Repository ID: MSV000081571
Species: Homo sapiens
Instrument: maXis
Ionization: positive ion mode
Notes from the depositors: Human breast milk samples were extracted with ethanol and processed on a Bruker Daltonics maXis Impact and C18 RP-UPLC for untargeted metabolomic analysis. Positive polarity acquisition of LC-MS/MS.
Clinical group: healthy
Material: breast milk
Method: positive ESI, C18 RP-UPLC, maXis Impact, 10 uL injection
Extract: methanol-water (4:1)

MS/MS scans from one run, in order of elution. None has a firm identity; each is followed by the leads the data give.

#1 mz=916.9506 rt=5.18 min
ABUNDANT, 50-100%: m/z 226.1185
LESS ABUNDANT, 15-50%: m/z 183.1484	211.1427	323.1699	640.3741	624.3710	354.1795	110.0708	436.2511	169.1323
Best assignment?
No formula scored well. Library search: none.

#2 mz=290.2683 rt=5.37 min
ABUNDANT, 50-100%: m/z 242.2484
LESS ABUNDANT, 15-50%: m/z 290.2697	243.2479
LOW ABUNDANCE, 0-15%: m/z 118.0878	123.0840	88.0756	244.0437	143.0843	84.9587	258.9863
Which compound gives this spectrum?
Tentative composition C16H36NO3+. A better scan would help confirm this. Estimated probability 0.89.
Fragment ions: 88.0756 = C4H10NO+; 242.2484 = C15H32NO+; 290.2697 = C16H36NO3+ precursor

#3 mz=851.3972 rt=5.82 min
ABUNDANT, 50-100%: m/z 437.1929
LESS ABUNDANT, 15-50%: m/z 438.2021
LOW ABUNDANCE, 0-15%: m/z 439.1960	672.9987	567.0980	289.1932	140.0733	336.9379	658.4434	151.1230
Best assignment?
Tentative composition C48H60NaO12+. A better scan would help confirm this. Estimated probability 0.77.

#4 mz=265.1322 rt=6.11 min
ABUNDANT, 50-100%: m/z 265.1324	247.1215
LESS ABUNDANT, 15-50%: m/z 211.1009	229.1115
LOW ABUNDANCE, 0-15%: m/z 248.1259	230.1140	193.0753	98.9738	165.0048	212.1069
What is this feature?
Tentative composition C17H17N2O+. A better scan would help confirm this.

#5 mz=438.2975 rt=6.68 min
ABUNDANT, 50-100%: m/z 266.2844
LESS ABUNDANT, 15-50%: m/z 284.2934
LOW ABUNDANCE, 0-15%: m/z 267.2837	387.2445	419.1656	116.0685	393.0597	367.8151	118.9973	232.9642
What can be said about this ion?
Probably LPE O-16:1, C21H44NO6P, as [M+H]+. Estimated probability 0.73.
Fragment ions: 266.2844 = C18H36N+

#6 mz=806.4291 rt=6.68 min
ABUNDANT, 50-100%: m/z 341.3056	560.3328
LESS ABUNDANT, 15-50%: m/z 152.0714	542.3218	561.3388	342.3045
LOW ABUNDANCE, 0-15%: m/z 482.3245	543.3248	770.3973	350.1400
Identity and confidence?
Mass differences fit C12H20O10 to 482.3245. By mass alone: 152.0714 C8H10NO2+. No formula scored well. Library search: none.

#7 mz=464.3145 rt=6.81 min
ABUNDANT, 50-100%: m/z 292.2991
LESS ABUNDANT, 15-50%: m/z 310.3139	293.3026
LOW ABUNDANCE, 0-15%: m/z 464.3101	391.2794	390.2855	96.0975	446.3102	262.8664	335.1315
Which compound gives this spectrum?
Probably LPE O-18:2, C23H46NO6P, as [M+H]+. Estimated probability 0.76.
Fragment ions: 292.2991 = C20H38N+; 464.3101 = C23H47NO6P+ precursor

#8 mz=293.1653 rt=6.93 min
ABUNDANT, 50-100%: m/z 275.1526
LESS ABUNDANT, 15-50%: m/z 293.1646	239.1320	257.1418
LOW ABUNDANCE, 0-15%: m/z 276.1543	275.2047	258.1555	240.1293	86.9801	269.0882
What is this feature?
Candidate ion formulas, none certain: C11H25N4O3S+, score 0.10. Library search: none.

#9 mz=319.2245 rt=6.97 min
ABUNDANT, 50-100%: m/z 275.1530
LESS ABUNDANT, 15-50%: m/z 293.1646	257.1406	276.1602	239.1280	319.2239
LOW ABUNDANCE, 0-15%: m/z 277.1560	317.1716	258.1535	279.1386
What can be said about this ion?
The ion is C18H32NaO3+. This ion alone may not settle the call. Some main peaks are unassigned, so the spectrum may be mixed.

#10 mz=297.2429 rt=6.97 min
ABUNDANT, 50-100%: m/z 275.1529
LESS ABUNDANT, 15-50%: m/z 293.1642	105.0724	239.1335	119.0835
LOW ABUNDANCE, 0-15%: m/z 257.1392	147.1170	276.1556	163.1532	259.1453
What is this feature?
Tentative composition C18H33O3+. Some main peaks are unassigned, so the spectrum may be mixed.

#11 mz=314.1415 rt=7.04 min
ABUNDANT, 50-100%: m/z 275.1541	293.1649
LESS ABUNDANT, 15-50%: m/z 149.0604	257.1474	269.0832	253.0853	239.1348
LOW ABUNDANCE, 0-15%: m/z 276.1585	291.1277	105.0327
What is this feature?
Mass differences fit C2H7N to 269.0832. No formula scored well. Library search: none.

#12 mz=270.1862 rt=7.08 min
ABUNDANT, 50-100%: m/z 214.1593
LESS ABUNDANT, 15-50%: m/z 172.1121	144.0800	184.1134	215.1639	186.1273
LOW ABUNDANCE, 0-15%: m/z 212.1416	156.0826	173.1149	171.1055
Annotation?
Likely formula C18H23NO ([M+H]+, ion C18H24NO+). A better scan would help confirm this. Estimated probability 0.71.
Fragment ions: 144.0800 = C10H10N+; 172.1121 = C12H14N+; 184.1134 = C13H14N+; 186.1273 = C13H16N+; 214.1593 = C15H20N+

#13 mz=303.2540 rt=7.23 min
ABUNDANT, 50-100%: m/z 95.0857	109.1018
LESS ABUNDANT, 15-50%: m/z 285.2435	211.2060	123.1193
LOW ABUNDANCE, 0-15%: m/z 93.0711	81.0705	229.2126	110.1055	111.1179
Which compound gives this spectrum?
Likely formula C17H34O4 ([M+H]+, ion C17H35O4+). Class: Glycerolipids. Estimated probability 0.96.
Fragment ions: 81.0705 = C6H9+; 93.0711 = C7H9+; 95.0857 = C7H11+; 109.1018 = C8H13+; 111.1179 = C8H15+; 211.2060 = C14H27O+; 285.2435 = C17H33O3+

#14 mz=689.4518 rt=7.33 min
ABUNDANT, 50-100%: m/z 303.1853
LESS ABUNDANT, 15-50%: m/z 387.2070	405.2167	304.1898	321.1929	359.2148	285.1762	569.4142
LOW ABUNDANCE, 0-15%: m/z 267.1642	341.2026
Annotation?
Candidate ion formulas, none certain: C42H61N2O6+, score 0.13. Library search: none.

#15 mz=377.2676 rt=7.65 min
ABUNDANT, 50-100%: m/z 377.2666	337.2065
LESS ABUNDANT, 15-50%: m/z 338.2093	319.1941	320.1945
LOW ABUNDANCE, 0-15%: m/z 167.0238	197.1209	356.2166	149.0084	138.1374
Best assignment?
Tentative composition C21H38NaO4+. This ion alone may not settle the call. Some main peaks are unassigned, so the spectrum may be mixed.

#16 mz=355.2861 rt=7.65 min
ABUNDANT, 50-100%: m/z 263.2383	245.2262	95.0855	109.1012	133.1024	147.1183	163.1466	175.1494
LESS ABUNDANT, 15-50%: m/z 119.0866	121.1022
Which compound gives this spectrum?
Likely formula C21H38O4 ([M+H]+, ion C21H39O4+). Estimated probability 0.92.
Fragment ions: 95.0855 = C7H11+; 109.1012 = C8H13+; 119.0866 = C9H11+; 121.1022 = C9H13+; 133.1024 = C10H13+; 147.1183 = C11H15+; 175.1494 = C13H19+; 245.2262 = C18H29+; 263.2383 = C18H31O+

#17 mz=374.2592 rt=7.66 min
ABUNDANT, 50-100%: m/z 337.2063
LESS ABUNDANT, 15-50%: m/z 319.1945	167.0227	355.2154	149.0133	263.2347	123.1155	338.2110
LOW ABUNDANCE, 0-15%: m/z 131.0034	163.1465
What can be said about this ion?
No formula scored well. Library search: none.

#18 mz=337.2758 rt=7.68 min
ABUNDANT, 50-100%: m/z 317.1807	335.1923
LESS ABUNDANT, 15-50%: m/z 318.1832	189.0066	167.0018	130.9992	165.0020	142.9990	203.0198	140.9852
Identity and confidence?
Tentative composition C21H37O3+. A better scan would help confirm this. Some main peaks are unassigned, so the spectrum may be mixed.

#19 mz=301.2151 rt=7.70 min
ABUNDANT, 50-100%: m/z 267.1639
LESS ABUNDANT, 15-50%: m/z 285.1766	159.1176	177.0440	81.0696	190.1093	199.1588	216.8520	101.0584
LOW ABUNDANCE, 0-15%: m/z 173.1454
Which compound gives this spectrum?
Tentative composition C20H29O2+. A better scan would help confirm this. Some main peaks are unassigned, so the spectrum may be mixed.

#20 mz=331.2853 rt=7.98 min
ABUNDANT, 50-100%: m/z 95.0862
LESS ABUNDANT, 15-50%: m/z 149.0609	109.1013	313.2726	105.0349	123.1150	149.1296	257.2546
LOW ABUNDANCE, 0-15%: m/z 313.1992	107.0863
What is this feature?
Tentatively the lipid MG 16:0 (C19H38O4, [M+H]+).

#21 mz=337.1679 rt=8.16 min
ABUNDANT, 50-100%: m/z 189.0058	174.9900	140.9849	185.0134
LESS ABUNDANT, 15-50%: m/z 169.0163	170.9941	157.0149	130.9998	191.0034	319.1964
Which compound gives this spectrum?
Reads as metal adduct ion. Estimated probability 0.71.

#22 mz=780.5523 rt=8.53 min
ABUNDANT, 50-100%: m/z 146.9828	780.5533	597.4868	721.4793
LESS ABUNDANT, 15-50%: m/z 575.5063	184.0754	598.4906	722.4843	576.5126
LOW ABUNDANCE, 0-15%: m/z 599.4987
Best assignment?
Tentatively the lipid PC 34:2 (C42H80NO8P, [M+Na]+). Estimated probability 0.60.
Fragment ions: 146.9828 = C2H5NaO4P+; 184.0754 = C12H10NO+; 721.4793 = C39H71NaO8P+; 780.5533 = C42H80NNaO8P+ precursor

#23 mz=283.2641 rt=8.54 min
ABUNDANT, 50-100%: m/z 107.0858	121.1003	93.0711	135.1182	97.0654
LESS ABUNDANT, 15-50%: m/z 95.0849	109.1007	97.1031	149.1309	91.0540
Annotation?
Likely formula C18H34O2 ([M+H]+, ion C18H35O2+). Class: Fatty Acyls. Estimated probability 0.86.
Fragment ions: 91.0540 = C7H7+; 93.0711 = C7H9+; 95.0849 = C7H11+; 97.0654 = C6H9O+; 107.0858 = C8H11+; 109.1007 = C8H13+; 121.1003 = C9H13+; 135.1182 = C10H15+

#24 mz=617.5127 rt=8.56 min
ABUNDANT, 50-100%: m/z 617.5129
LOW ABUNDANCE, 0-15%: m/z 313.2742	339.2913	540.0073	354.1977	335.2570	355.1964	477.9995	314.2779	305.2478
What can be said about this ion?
Tentative composition C37H70NaO5+.

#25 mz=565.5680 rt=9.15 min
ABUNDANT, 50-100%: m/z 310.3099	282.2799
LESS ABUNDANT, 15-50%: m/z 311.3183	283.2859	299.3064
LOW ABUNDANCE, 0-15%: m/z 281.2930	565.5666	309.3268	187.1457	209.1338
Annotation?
Tentative composition C36H73N2O2+. Estimated probability 0.59.
Fragment ions: 187.1457 = C9H19N2O2+; 282.2799 = C18H36NO+; 299.3064 = C18H39N2O+; 309.3268 = C20H41N2+; 310.3099 = C20H40NO+; 565.5666 = C36H73N2O2+ precursor
Possible structures for C36H72N2O2 [M+H]+ (probability): 21% N-[2-(hexadecanoylamino)ethyl]octadecanamide, CCCCCCCCCCCCCCCCCC(=O)NCCNC(=O)CCCCCCCCCCCCCCC; 10% N-[4-(hexadecanoylamino)butyl]hexadecanamide, CCCCCCCCCCCCCCCC(=O)NCCCCNC(=O)CCCCCCCCCCCCCCC; 69% none of these

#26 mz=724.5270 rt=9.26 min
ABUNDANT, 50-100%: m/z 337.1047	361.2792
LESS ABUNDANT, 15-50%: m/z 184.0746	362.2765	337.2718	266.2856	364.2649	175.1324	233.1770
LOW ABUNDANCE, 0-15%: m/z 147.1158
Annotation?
Tentative composition C41H75NO7P+. Class: Glycerophospholipids. Estimated probability 0.88.
Fragment ions: 175.1324 = C9H19O3+; 184.0746 = C5H15NO4P+; 233.1770 = C12H25O4+; 266.2856 = C18H36N+; 361.2792 = C26H35N+•; 364.2649 = C25H34NO+

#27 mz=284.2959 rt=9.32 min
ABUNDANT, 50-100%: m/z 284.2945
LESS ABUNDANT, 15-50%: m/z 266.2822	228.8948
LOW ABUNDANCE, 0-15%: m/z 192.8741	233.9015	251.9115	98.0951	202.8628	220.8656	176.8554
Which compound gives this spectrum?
Tentative composition C18H38NO+.

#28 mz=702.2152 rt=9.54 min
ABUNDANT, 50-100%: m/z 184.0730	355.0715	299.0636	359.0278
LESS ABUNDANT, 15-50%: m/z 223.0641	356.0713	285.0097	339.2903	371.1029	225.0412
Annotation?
Reads as siloxane background ion. Estimated probability 0.95.

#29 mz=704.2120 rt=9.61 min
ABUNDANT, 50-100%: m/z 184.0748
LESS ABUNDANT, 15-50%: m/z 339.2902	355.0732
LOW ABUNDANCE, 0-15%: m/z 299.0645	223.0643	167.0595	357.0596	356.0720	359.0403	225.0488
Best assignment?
Reads as siloxane background ion. Estimated probability 0.95.

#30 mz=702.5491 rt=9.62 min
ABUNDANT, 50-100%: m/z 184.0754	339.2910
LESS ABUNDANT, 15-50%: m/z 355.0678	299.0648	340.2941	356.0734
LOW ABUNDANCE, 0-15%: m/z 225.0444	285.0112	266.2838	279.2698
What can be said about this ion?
Tentative composition C39H77NO7P+. Class: Glycerophospholipids. Estimated probability 0.88.
Fragment ions: 184.0754 = C12H10NO+; 266.2838 = C18H36N+; 279.2698 = C19H35O+; 339.2910 = C21H39O3+

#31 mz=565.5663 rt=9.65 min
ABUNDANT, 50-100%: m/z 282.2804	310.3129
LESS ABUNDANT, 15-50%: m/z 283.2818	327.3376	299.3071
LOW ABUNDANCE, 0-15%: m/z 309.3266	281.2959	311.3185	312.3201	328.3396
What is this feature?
Likely N-[2-(hexadecanoylamino)ethyl]octadecanamide, CCCCCCCCCCCCCCCCCC(=O)NCCNC(=O)CCCCCCCCCCCCCCC or a close isomer (C36H72N2O2, [M+H]+). Class: Fatty Acyls. Estimated probability 0.73.
Fragment ions: 281.2959 = C18H37N2+; 282.2804 = C18H36NO+; 299.3071 = C18H39N2O+; 309.3266 = C20H41N2+; 310.3129 = C20H40NO+; 327.3376 = C20H43N2O+
Possible structures for C36H72N2O2 [M+H]+ (probability): 73% N-[2-(hexadecanoylamino)ethyl]octadecanamide, CCCCCCCCCCCCCCCCCC(=O)NCCNC(=O)CCCCCCCCCCCCCCC; 27% none of these

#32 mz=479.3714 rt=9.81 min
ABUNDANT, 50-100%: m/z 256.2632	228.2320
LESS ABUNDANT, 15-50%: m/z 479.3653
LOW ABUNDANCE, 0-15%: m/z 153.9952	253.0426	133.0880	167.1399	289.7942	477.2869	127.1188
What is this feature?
Tentative composition C27H52NaO5+. This ion alone may not settle the call. Some main peaks are unassigned, so the spectrum may be mixed.

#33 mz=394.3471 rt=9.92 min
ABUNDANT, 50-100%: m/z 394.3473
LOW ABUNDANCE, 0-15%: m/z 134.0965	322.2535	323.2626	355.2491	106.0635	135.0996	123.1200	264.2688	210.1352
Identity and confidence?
[M+H]+ of C28H43N; a weak lead is DODPA, CC(C)(C)CC(C)(C)c1ccc(Nc2ccc(C(C)(C)CC(C)(C)C)cc2)cc1 or something close to it. A better scan would help confirm this. Estimated probability 0.64.
Fragment ions: 134.0965 = C9H12N+; 264.2688 = C18H34N+; 322.2535 = C23H32N+; 323.2626 = C23H33N+•; 394.3473 = C28H44N+ precursor
Possible structures for C28H43N [M+H]+ (probability): 43% DODPA, CC(C)(C)CC(C)(C)c1ccc(Nc2ccc(C(C)(C)CC(C)(C)C)cc2)cc1; 6% CCC(C)CC(C)(C)c1ccc(Nc2ccc(C(C)(C)CC(C)(C)C)cc2)cc1; 51% none of these

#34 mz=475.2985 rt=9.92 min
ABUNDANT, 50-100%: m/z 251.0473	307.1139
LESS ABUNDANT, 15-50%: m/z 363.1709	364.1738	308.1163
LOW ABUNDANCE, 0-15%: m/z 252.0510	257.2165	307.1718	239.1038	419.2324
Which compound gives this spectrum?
[M+H]+ of C28H43O4P; best candidate, uncertain: bis(2,4-ditert-butylphenyl) hydrogen phosphate, CC(C)(C)c1ccc(OP(=O)(O)Oc2ccc(C(C)(C)C)cc2C(C)(C)C)c(C(C)(C)C)c1. Class: Organic phosphoric acids and derivatives. A better scan would help confirm this. Estimated probability 0.54.
Fragment ions: 251.0473 = C12H12O4P+; 363.1709 = C20H28O4P+
Possible structures for C28H43O4P [M+H]+ (probability): 54% bis(2,4-ditert-butylphenyl) hydrogen phosphate, CC(C)(C)c1ccc(OP(=O)(O)Oc2ccc(C(C)(C)C)cc2C(C)(C)C)c(C(C)(C)C)c1; 46% none of these
